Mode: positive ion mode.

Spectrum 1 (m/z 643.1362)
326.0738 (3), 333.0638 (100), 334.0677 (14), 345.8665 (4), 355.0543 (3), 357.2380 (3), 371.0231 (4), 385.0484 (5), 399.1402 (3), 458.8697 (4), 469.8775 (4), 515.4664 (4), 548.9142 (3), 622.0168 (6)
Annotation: Ion formula probably C24H28N8NaO8S2+. RT = 3.9 min

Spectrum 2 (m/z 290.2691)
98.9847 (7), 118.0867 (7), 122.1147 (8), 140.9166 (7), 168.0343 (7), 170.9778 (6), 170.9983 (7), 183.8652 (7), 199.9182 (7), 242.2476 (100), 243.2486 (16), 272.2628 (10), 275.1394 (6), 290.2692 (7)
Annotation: Ion formula probably C16H36NO3+. RT = 5.4 min.
Peaks: 290.2692 C16H36NO3+ precursor | 242.2476 C15H32NO+ (loss of CH4O2) | 118.0867 C5H12NO2+

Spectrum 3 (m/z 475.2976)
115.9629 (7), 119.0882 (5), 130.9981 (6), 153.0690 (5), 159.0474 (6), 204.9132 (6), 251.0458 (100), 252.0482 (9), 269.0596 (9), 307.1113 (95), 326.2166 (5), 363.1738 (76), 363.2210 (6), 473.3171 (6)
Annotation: [M+H]+ of C28H43O4P; best candidate, uncertain: bis(2,4-ditert-butylphenyl) hydrogen phosphate, CC(C)(C)c1ccc(OP(=O)(O)Oc2ccc(C(C)(C)C)cc2C(C)(C)C)c(C(C)(C)C)c1. Class: Organic phosphoric acids and derivatives. A better scan would help confirm this. RT = 8.2 min.
Peaks: 363.1738 C20H28O4P+ | 251.0458 C12H12O4P+ | 153.0690 C12H9+
Chance of each structure for C28H43O4P [M+H]+: bis(2,4-ditert-butylphenyl) hydrogen phosphate, CC(C)(C)c1ccc(OP(=O)(O)Oc2ccc(C(C)(C)C)cc2C(C)(C)C)c(C(C)(C)C)c1 0.54 | none of these 0.46

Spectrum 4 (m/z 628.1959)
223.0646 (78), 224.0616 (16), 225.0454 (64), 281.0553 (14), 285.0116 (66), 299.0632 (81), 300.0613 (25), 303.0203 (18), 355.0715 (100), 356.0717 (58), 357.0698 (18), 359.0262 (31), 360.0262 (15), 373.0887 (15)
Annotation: Reads as siloxane background ion. RT = 9.1 min

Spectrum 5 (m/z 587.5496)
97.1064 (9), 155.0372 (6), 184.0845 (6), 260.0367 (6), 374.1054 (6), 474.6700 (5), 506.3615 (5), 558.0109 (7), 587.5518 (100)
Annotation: Ion formula probably C36H72N2NaO2+. This ion alone may not settle the call. RT = 9.2 min

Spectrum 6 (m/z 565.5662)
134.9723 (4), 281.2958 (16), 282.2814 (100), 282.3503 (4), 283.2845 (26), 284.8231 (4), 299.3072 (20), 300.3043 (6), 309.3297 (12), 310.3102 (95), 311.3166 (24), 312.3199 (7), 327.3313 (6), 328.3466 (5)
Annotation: Composition C36H73N2O2+; not identified further. A better scan would help confirm this. RT = 9.3 min

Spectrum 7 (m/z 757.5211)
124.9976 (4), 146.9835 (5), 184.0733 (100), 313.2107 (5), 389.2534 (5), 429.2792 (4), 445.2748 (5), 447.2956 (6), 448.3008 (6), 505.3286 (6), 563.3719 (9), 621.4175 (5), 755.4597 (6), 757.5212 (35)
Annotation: Ion formula probably C42H75N2NaO6P+. This ion alone may not settle the call. RT = 9.4 min.
Peaks: 757.5212 C42H75N2NaO6P+ precursor | 447.2956 C20H45N2NaO5P+ | 389.2534 C17H39N2NaO4P+ | 146.9835 C4H4O4P+

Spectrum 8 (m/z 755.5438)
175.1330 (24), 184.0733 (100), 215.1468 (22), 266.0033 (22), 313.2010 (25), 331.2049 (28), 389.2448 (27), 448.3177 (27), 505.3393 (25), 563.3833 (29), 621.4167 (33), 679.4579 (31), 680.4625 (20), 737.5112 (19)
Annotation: Formula: undetermined. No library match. RT = 9.4 min

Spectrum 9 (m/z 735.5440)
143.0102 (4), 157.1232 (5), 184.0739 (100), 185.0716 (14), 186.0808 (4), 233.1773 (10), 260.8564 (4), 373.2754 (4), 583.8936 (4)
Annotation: Ion formula probably C42H76N2O6P+. A better scan would help confirm this. RT = 9.5 min.
Peaks: 184.0739 C5H15NO4P+ | 157.1232 C9H17O2+

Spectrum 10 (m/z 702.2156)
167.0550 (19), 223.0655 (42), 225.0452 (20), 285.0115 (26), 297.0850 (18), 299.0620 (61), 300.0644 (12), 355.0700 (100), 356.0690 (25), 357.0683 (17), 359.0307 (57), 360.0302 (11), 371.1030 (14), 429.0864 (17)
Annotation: Reads as siloxane background ion. RT = 9.6 min

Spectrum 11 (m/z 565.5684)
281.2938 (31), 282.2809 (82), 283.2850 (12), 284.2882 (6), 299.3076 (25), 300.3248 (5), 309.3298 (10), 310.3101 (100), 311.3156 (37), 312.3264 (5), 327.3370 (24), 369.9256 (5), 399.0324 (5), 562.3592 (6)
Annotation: Composition C36H73N2O2+; not identified further. A better scan would help confirm this. RT = 9.8 min

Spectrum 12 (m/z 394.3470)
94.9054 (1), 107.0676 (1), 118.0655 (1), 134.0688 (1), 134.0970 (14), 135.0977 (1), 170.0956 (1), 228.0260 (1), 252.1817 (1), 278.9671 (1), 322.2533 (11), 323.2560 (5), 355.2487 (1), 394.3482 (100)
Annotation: Likely DODPA, CC(C)(C)CC(C)(C)c1ccc(Nc2ccc(C(C)(C)CC(C)(C)C)cc2)cc1 or a close isomer (C28H43N, [M+H]+). Class: Benzene and substituted derivatives. A better scan would help confirm this. RT = 9.9 min.
Peaks: 394.3482 C28H44N+ precursor | 322.2533 C23H32N+ (loss of C5H12) | 170.0956 C12H12N+ | 134.0970 C9H12N+ | 118.0655 C8H8N+
Chance of each structure for C28H43N [M+H]+: DODPA, CC(C)(C)CC(C)(C)c1ccc(Nc2ccc(C(C)(C)CC(C)(C)C)cc2)cc1 0.43 | CCCCCC(C)(C)c1ccc(Nc2ccc(C(C)(C)CCCCC)cc2)cc1 0.12 | CCC(C)(C)C(C)(C)c1ccc(Nc2ccc(C(C)(C)C(C)(C)CC)cc2)cc1 0.04 | CCCC(C)C(C)(C)c1ccc(Nc2ccc(C(C)(C)C(C)CCC)cc2)cc1 0.03 | none of these 0.38

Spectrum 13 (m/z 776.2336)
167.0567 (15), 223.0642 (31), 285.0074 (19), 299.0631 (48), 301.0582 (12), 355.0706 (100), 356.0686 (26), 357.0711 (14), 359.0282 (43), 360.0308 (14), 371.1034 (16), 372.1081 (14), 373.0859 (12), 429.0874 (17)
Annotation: Reads as siloxane background ion. RT = 10.0 min

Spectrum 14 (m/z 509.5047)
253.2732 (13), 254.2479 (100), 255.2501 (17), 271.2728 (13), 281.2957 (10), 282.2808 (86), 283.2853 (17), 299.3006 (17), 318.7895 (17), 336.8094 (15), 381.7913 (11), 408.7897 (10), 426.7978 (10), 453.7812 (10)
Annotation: Ion formula probably C32H65N2O2+. RT = 10.5 min

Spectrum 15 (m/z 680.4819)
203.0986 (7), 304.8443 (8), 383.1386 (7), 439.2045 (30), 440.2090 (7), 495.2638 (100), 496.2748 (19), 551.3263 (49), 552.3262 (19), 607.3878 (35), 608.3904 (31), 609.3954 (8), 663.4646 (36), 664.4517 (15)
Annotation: [M+NH4]+ of C42H63O4P, probably Tris(2,4-di-tert-butylphenyl)phosphate, CC(C)(C)c1ccc(OP(=O)(Oc2ccc(C(C)(C)C)cc2C(C)(C)C)Oc2ccc(C(C)(C)C)cc2C(C)(C)C)c(C(C)(C)C)c1. Class: Organic phosphoric acids and derivatives. RT = 11.1 min.
Peaks: 664.4517 C41H63NO4P+ (loss of CH4) | 607.3878 C38H56O4P+ (loss of C4H11N) | 552.3262 C33H47NO4P+ | 551.3263 C34H48O4P+ | 496.2748 C30H41O4P+• | 495.2638 C30H40O4P+ | 439.2045 C26H32O4P+ | 383.1386 C22H24O4P+
Chance of each structure for C42H63O4P [M+NH4]+: Tris(2,4-di-tert-butylphenyl)phosphate, CC(C)(C)c1ccc(OP(=O)(Oc2ccc(C(C)(C)C)cc2C(C)(C)C)Oc2ccc(C(C)(C)C)cc2C(C)(C)C)c(C(C)(C)C)c1 0.82 | none of these 0.18

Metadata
Instrument: maXis
Run details: method: positive ESI, C18 RP-UPLC, maXis Impact, methanol blank; run type: blank
